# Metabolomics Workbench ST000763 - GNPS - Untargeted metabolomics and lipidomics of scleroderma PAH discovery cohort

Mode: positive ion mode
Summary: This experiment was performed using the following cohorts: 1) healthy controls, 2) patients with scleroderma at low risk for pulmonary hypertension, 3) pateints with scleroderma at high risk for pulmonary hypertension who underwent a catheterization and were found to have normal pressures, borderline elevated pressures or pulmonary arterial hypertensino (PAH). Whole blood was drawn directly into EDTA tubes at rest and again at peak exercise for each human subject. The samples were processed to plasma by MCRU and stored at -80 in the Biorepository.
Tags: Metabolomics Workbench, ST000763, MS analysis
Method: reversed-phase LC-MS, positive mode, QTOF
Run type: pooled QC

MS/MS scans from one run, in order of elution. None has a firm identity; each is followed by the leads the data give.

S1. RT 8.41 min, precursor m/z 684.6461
strong (>30%): 684.6509 [C42H86NO5+ precursor]
medium (5-30%): 666.6396 [C42H84NO4+] 648.6198
weak (<5%): 282.2787 [C18H36NO+] 440.3917 384.3780 617.1907 264.2735 316.2844 [C18H38NO3+] 88.1129 [C5H14N+] 422.3992 630.6119 616.1711 580.5250 580.5437 102.1337 207.0299 59.0653 369.3470 300.2906 280.2696 607.6086
Interpretation: Tentatively the lipid Cer 42:0;O4 (C42H85NO5, [M+H]+). A better scan would help confirm this.

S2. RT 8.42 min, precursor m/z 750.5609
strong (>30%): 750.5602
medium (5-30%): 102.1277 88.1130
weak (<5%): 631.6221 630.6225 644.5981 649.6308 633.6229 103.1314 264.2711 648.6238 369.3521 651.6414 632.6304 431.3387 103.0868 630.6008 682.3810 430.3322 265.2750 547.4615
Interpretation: By mass alone: 103.0868 C4H11N2O+, 102.1277 C6H16N+, 88.1130 C5H14N+.

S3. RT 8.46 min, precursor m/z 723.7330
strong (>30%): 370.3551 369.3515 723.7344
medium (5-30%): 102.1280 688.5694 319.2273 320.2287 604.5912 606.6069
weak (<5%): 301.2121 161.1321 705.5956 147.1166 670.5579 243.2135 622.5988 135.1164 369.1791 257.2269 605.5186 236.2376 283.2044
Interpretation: Candidate ion formulas, none certain: C46H95N2O3+, score 0.42. By mass alone: 102.1280 C6H16N+.

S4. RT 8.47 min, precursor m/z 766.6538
strong (>30%): 766.6542 [C46H88NO7+ precursor]
medium (5-30%): 467.3781 88.1124 [C5H14N+] 308.2936 [C20H38NO+] 493.3876 [C30H53O5+]
weak (<5%): 361.2661 387.2885 [C25H39O3+] 577.5266 184.0755 [C12H10NO+] 581.5297 577.5056 [C33H69O7+] 605.5448 764.2204 282.2791 [C18H36NO+] 102.1300 605.5840 [C40H77O3+] 749.5294 749.4715 749.6299 [C46H85O7+] 748.4904 706.5727 [C43H78O7+•] 369.3446
Interpretation: Ion formula probably C46H88NO7+.

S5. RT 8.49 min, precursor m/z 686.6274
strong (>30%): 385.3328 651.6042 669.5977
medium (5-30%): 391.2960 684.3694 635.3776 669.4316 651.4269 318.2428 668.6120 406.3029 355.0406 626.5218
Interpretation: Ion formula probably C41H84NO6+. Another ion of the same compound would help confirm this.

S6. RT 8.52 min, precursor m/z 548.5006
strong (>30%): 475.4152 [C31H55O3+] 548.5020 [C35H66NO3+ precursor] 419.3517 [C27H47O3+] 149.0604 [C9H9O2+]
medium (5-30%): 531.4703 107.0490 [C7H7O+] 167.0721 530.5359 163.1126 [C11H15O+]
weak (<5%): 468.3962 88.1140
Interpretation: [M+NH4]+ of C35H62O3; probably Irganox 1076, CCCCCCCCCCCCCCCCCCOC(=O)CCc1cc(C(C)(C)C)c(O)c(C(C)(C)C)c1 or a near isomer. Class: Fatty Acyls.
Candidates for C35H62O3 [M+NH4]+, with the chance of each: Irganox 1076, CCCCCCCCCCCCCCCCCCOC(=O)CCc1cc(C(C)(C)C)c(O)c(C(C)(C)C)c1, p=0.39 | octadecyl 3-(2,3-ditert-butyl-4-hydroxyphenyl)propanoate, CCCCCCCCCCCCCCCCCCOC(=O)CCc1ccc(O)c(C(C)(C)C)c1C(C)(C)C, p=0.03 | not listed, p=0.58

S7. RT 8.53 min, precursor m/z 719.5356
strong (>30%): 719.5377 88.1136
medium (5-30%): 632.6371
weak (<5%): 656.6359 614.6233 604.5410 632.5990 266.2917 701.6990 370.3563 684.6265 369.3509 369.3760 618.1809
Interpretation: The ion is C45H76KO4+. Another ion of the same compound would help confirm this.

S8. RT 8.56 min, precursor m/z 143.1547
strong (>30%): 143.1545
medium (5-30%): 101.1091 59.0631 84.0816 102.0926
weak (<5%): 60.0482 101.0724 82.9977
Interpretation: Ion formula probably C8H19N2+. This spectrum alone may not be enough to confirm it.

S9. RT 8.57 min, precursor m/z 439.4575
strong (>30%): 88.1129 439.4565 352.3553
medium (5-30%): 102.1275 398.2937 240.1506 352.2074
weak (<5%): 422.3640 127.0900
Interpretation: By mass alone: 102.1275 C6H16N+, 88.1129 C5H14N+.

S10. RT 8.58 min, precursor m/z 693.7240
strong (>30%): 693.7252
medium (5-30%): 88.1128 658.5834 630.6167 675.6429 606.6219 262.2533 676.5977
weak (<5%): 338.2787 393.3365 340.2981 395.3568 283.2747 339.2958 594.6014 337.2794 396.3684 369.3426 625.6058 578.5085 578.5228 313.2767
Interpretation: Reads as inorganic or metal-containing ion. A better scan would help confirm this.

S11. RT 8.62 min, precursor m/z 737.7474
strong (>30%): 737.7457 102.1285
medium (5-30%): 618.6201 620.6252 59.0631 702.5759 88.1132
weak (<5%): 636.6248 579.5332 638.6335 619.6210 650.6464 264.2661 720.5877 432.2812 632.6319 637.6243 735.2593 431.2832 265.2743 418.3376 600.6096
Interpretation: Candidate ion formulas, none certain: C47H97N2O3+, score 0.25. By mass alone: 102.1285 C6H16N+, 88.1132 C5H14N+.

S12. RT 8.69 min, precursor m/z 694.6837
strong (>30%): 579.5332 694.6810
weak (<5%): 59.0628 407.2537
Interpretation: Reads as inorganic or metal-containing ion.

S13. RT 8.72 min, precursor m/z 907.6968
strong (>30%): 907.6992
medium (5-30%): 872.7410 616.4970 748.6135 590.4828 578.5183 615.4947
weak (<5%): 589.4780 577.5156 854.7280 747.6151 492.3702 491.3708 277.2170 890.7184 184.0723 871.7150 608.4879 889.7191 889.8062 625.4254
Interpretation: The ion is C55H96NaO8+. Another ion of the same compound would help confirm this.

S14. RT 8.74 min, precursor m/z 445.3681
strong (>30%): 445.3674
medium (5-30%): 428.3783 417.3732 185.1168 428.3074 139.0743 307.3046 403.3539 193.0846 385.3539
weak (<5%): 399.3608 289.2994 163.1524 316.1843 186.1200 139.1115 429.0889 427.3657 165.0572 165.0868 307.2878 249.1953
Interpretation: The ion is C29H49O3+. A better scan would help confirm this.

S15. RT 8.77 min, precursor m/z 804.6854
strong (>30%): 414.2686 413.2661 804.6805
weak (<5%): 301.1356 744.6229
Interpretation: Ion formula probably C46H95NO7P+. A better scan would help confirm this.

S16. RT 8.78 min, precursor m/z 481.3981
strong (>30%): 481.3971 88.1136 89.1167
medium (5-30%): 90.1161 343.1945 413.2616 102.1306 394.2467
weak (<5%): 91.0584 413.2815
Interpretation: Ion formula probably C28H53N2O4+. Another ion of the same compound would help confirm this.

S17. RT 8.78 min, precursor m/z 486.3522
strong (>30%): 486.3562 [C28H49NNaO4+ precursor] 88.1127 [C5H14N+]
medium (5-30%): 399.2518 [C23H36NaO4+]
weak (<5%): 320.1680 102.1289 360.9297
Interpretation: Ion formula probably C28H49NNaO4+. Another ion of the same compound would help confirm this.

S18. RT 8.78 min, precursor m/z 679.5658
strong (>30%): 679.5695 [C45H75O4+ precursor] 369.3505 [C27H45+]
medium (5-30%): 293.2137 311.2209 [C18H31O4+] 661.6678 662.6972 620.6173
weak (<5%): 59.0643 370.3558 623.3674 617.9515 511.2477 340.2997 161.1319 581.5400 203.1770 173.1199
Interpretation: Ion formula probably C45H75O4+. Class: Steroids and steroid derivatives. A better scan would help confirm this.

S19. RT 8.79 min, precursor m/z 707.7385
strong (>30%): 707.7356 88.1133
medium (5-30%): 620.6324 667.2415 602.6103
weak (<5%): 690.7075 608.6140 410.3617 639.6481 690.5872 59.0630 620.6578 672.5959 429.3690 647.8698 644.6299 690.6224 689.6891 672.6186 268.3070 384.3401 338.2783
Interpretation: Candidate ion formulas, none certain: C46H95N2O2+, score 0.11. By mass alone: 88.1133 C5H14N+.

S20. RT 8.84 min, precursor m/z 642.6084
strong (>30%): 607.5646 [C39H75O4+]
medium (5-30%): 642.6047 [C39H80NO5+ precursor] 341.3047 [C21H41O3+]
weak (<5%): 625.5706
Interpretation: Ion formula probably C39H80NO5+.

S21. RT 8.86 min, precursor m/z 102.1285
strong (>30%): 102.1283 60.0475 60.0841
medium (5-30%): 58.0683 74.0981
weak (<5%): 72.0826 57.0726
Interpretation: Ion formula probably C6H16N+.

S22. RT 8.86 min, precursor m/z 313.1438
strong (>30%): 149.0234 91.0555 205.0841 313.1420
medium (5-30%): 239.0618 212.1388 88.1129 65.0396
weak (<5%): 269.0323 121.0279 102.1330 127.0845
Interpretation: Ion formula probably C19H21O4+. A better scan would help confirm this.
